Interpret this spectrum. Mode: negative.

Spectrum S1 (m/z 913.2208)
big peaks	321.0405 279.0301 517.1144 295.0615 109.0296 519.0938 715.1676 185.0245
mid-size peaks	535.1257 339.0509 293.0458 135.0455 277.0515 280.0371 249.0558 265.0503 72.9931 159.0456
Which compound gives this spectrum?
Fragments with one fitting formula: 109.0296 C6H5O2-, 72.9931 C2HO3-. No confident formula. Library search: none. CE 27.5.
